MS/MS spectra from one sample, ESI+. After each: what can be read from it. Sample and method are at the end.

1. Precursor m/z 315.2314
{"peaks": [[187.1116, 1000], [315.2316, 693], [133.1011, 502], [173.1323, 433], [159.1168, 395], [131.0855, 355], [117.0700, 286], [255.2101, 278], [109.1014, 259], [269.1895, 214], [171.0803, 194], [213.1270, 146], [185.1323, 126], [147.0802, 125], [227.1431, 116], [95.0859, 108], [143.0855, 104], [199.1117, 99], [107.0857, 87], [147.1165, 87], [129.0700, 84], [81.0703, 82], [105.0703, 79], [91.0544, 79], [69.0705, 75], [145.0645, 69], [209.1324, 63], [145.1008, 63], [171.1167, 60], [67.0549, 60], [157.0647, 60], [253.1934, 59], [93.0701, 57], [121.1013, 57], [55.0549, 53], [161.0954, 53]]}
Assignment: Tentatively Methyl dehydroabietate, COC(=O)C1(C)CCCC2(C)c3ccc(C(C)C)cc3CCC12 or a related isomer (C21H30O2, [M+H]+). Likely class: Prenol lipids. RT = 8.2 min.
Candidates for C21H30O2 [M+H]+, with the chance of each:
  Methyl dehydroabietate, COC(=O)C1(C)CCCC2(C)c3ccc(C(C)C)cc3CCC12 41%
  Cc1cc2c(cc1C(C)C)CCC1C(C)(C(=O)O)CCCC21C 3%
  something else 56%
Annotated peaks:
  315.2316 = C21H31O2+ (precursor)
  269.1895 = C19H25O+
  255.2101 = C19H27+
  227.1431 = C16H19O+
  213.1270 = C15H17O+
  199.1117 = C14H15O+
  187.1116 = C13H15O+
  185.1323 = C14H17+
  173.1323 = C13H17+
  171.1167 = C13H15+
  171.0803 = C12H11O+
  161.0954 = C11H13O+
  159.1168 = C12H15+
  157.0647 = C11H9O+
  147.1165 = C11H15+
  147.0802 = C10H11O+
  145.1008 = C11H13+
  145.0645 = C10H9O+
  143.0855 = C11H11+
  133.1011 = C10H13+
  131.0855 = C10H11+
  129.0700 = C10H9+
  121.1013 = C9H13+
  117.0700 = C9H9+
  109.1014 = C8H13+
  107.0857 = C8H11+
  105.0703 = C8H9+
  95.0859 = C7H11+
  93.0701 = C7H9+
  91.0544 = C7H7+
  81.0703 = C6H9+
  69.0705 = C5H9+
  67.0549 = C5H7+
  55.0549 = C4H7+

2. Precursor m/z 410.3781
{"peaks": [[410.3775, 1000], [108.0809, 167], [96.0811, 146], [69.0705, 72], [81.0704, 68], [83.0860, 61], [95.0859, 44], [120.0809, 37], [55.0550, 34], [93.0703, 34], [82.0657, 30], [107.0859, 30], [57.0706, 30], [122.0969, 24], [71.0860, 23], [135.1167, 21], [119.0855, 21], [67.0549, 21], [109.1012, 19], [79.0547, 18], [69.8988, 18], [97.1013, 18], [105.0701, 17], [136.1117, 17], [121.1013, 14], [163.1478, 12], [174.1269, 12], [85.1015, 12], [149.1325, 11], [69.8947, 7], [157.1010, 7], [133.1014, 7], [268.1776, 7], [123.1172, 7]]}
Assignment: Ion formula probably C29H48N+. Another ion of the same compound would help confirm this. RT = 8.3 min.
Annotated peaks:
  410.3775 = C29H48N+ (precursor)
  163.1478 = C12H19+
  157.1010 = C12H13+
  149.1325 = C11H17+
  136.1117 = C9H14N+
  135.1167 = C10H15+
  133.1014 = C10H13+
  123.1172 = C9H15+
  122.0969 = C8H12N+
  121.1013 = C9H13+
  120.0809 = C8H10N+
  119.0855 = C9H11+
  109.1012 = C8H13+
  108.0809 = C7H10N+
  107.0859 = C8H11+
  105.0701 = C8H9+
  97.1013 = C7H13+
  96.0811 = C6H10N+
  95.0859 = C7H11+
  93.0703 = C7H9+
  85.1015 = C6H13+
  83.0860 = C6H11+
  82.0657 = C5H8N+
  81.0704 = C6H9+
  79.0547 = C6H7+
  71.0860 = C5H11+
  69.0705 = C5H9+
  67.0549 = C5H7+
  57.0706 = C4H9+
  55.0550 = C4H7+

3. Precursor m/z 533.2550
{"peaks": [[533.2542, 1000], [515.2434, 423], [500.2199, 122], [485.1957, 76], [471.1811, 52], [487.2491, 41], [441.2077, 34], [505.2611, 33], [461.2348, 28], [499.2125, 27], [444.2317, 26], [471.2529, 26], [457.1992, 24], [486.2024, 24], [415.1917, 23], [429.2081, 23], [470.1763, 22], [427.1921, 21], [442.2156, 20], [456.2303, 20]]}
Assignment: Ion C33H33N4O3+, likely [M+H]+ of C33H32N4O3; structure open. Likely class: Tetrapyrroles and derivatives. RT = 8.3 min.
Annotated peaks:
  533.2542 = C33H33N4O3+ (precursor)
  515.2434 = C33H31N4O2+
  505.2611 = C32H33N4O2+
  500.2199 = C32H28N4O2+•
  499.2125 = C32H27N4O2+
  487.2491 = C32H31N4O+
  485.1957 = C31H25N4O2+
  471.1811 = C30H23N4O2+
  461.2348 = C30H29N4O+
  456.2303 = C28H30N3O3+
  444.2317 = C32H30NO+
  441.2077 = C30H25N4+
  429.2081 = C29H25N4+
  427.1921 = C29H23N4+
  415.1917 = C28H23N4+

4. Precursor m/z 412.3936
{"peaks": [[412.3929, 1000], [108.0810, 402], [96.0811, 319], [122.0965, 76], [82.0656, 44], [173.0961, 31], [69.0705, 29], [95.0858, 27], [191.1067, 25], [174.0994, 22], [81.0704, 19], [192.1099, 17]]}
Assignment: Ion C29H50N+, likely [M+H]+ of C29H49N; structure open. Likely class: Steroids and steroid derivatives. RT = 8.4 min.
Candidates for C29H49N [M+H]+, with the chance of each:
  CCC(CCC(C)C1CCC2C3CCC4=CC(=N)CCC4(C)C3CCC12C)C(C)C (in silico) 19%
  something else 81%
Annotated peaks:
  412.3929 = C29H50N+ (precursor)
  122.0965 = C8H12N+
  108.0810 = C7H10N+
  96.0811 = C6H10N+
  95.0858 = C7H11+
  82.0656 = C5H8N+
  81.0704 = C6H9+
  69.0705 = C5H9+

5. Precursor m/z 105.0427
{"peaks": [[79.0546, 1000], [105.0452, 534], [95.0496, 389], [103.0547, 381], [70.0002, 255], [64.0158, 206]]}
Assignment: Unknown. RT = 8.5 min

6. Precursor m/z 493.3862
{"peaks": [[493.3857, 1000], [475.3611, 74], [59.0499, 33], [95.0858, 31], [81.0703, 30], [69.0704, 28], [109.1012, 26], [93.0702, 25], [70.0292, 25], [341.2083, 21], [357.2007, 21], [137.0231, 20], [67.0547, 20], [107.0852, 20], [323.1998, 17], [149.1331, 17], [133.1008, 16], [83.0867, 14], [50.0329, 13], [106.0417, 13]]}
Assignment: Low-mass fragments fit 149.1331 C11H17+, 133.1008 C10H13+, 109.1012 C8H13+, 107.0852 C8H11+, 95.0858 C7H11+, 93.0702 C7H9+, 81.0703 C6H9+, 70.0292 C3H4NO+, 69.0704 C5H9+, 67.0547 C5H7+, 59.0499 C3H7O+. RT = 8.6 min

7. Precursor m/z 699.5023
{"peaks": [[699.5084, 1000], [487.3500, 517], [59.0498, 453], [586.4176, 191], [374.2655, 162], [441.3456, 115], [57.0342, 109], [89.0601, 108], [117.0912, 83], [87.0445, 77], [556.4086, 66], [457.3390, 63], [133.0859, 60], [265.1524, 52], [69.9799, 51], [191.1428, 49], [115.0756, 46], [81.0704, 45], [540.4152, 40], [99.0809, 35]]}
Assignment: Low-mass fragments fit 133.0859 C6H13O3+, 117.0912 C6H13O2+, 115.0756 C6H11O2+, 99.0809 C6H11O+, 89.0601 C4H9O2+, 87.0445 C4H7O2+, 81.0704 C6H9+, 59.0498 C3H7O+, 57.0342 C3H5O+. RT = 8.6 min

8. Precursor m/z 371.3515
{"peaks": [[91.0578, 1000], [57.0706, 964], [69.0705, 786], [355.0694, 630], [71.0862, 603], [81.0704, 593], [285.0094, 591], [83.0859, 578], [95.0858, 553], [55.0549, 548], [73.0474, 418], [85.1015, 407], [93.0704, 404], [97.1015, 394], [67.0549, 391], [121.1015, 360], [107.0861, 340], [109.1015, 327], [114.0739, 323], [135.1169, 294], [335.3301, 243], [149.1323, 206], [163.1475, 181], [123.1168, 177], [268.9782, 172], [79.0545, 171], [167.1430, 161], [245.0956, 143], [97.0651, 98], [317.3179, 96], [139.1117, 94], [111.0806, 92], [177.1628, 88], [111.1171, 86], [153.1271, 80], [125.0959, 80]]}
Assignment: Ion formula C23H47O3+; adduct and structure open. Likely class: Fatty Acyls. RT = 8.7 min.
Annotated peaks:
  335.3301 = C23H43O+
  167.1430 = C11H19O+
  163.1475 = C12H19+
  153.1271 = C10H17O+
  149.1323 = C11H17+
  139.1117 = C9H15O+
  135.1169 = C10H15+
  125.0959 = C8H13O+
  123.1168 = C9H15+
  121.1015 = C9H13+
  111.1171 = C8H15+
  111.0806 = C7H11O+
  109.1015 = C8H13+
  107.0861 = C8H11+
  97.1015 = C7H13+
  97.0651 = C6H9O+
  95.0858 = C7H11+
  93.0704 = C7H9+
  85.1015 = C6H13+
  83.0859 = C6H11+
  81.0704 = C6H9+
  79.0545 = C6H7+
  71.0862 = C5H11+
  69.0705 = C5H9+
  67.0549 = C5H7+
  57.0706 = C4H9+
  55.0549 = C4H7+

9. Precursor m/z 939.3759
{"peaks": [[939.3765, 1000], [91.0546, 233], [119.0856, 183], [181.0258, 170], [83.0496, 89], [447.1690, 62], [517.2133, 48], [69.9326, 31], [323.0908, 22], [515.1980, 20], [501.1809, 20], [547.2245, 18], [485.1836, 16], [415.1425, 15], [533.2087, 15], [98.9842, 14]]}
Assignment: Low-mass fragments fit 119.0856 C9H11+, 91.0546 C7H7+, 83.0496 C5H7O+. RT = 8.9 min

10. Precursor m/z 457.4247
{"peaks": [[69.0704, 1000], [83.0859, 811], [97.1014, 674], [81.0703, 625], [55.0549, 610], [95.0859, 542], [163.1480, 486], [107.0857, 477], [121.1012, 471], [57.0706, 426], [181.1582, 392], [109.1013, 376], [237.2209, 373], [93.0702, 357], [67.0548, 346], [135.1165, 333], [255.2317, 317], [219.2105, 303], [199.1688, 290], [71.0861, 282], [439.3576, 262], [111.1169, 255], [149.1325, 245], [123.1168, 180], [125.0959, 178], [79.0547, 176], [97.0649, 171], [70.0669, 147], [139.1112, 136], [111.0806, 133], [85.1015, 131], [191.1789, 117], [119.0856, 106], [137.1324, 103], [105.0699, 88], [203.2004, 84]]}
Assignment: Low-mass fragments fit 163.1480 C12H19+, 149.1325 C11H17+, 137.1324 C10H17+, 135.1165 C10H15+, 123.1168 C9H15+, 121.1012 C9H13+, 119.0856 C9H11+, 111.1169 C8H15+, 111.0806 C7H11O+, 109.1013 C8H13+, 107.0857 C8H11+, 105.0699 C8H9+, 97.1014 C7H13+, 97.0649 C6H9O+, 95.0859 C7H11+, 93.0702 C7H9+, 85.1015 C6H13+, 83.0859 C6H11+, 81.0703 C6H9+, 79.0547 C6H7+, 71.0861 C5H11+, 69.0704 C5H9+, 67.0548 C5H7+, 57.0706 C4H9+, 55.0549 C4H7+. RT = 8.9 min

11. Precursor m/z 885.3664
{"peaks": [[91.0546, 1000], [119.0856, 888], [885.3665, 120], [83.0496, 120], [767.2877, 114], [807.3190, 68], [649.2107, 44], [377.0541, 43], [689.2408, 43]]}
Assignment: Low-mass fragments fit 119.0856 C9H11+, 91.0546 C7H7+, 83.0496 C5H7O+. RT = 9.1 min

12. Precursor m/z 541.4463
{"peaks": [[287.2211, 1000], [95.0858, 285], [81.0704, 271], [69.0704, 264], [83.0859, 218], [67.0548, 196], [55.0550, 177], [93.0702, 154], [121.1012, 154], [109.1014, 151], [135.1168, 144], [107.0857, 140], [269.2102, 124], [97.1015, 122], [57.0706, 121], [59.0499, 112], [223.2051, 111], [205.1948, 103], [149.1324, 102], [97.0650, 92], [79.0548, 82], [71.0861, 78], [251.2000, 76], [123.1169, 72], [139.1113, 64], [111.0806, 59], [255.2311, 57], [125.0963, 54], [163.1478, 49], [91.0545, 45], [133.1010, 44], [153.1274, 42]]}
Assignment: Ion formula probably C32H61O6+. RT = 9.2 min.
Annotated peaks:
  287.2211 = C16H31O4+
  255.2311 = C16H31O2+
  251.2000 = C16H27O2+
  223.2051 = C15H27O+
  205.1948 = C15H25+
  163.1478 = C12H19+
  153.1274 = C10H17O+
  149.1324 = C11H17+
  139.1113 = C9H15O+
  135.1168 = C10H15+
  133.1010 = C10H13+
  125.0963 = C8H13O+
  123.1169 = C9H15+
  121.1012 = C9H13+
  111.0806 = C7H11O+
  109.1014 = C8H13+
  107.0857 = C8H11+
  97.1015 = C7H13+
  97.0650 = C6H9O+
  95.0858 = C7H11+
  93.0702 = C7H9+
  91.0545 = C7H7+
  83.0859 = C6H11+
  81.0704 = C6H9+
  79.0548 = C6H7+
  71.0861 = C5H11+
  69.0704 = C5H9+
  67.0548 = C5H7+
  59.0499 = C3H7O+
  57.0706 = C4H9+
  55.0550 = C4H7+

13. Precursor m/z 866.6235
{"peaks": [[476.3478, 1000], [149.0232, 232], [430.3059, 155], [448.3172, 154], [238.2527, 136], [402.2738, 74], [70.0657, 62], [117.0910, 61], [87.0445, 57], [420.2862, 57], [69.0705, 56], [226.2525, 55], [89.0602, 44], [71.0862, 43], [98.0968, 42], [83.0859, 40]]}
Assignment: Low-mass fragments fit 117.0910 C6H13O2+, 87.0445 C4H7O2+, 70.0657 C4H8N+, 69.0705 C5H9+. RT = 9.2 min

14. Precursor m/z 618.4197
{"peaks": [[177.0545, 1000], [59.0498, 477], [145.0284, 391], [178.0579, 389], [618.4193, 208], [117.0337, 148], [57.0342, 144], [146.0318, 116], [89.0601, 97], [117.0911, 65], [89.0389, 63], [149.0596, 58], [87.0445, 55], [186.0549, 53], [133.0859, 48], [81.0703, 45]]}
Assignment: Low-mass fragments fit 117.0911 C6H13O2+, 89.0601 C4H9O2+, 89.0389 C7H5+, 87.0445 C4H7O2+, 59.0498 C3H7O+. RT = 9.2 min

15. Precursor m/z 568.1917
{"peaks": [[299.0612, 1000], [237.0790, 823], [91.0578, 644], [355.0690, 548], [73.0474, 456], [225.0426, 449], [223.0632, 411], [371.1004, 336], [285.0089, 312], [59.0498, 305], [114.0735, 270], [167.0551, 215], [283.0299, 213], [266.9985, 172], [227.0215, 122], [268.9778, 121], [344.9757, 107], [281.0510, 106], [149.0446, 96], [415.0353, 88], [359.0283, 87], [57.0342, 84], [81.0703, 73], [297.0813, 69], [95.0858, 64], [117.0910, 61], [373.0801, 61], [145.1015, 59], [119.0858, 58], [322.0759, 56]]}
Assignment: Low-mass fragments fit 149.0446 C5H9O5+, 145.1015 C11H13+, 119.0858 C9H11+, 117.0910 C6H13O2+, 95.0858 C7H11+, 81.0703 C6H9+, 59.0498 C3H7O+, 57.0342 C3H5O+. RT = 9.2 min

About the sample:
MS platform: Q Exactive Plus
Preparation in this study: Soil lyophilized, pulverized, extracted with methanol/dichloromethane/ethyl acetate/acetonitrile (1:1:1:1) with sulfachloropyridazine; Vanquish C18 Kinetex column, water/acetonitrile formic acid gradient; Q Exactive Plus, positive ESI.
Setting: city: Ladera Ranch
Material: backyard soil
State: CA
Extract: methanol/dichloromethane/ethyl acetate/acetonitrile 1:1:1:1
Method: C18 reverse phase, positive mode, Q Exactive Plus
Project: Universtiy of Oklahoma USA soils 2019
Tags: soil, citizen science
Repository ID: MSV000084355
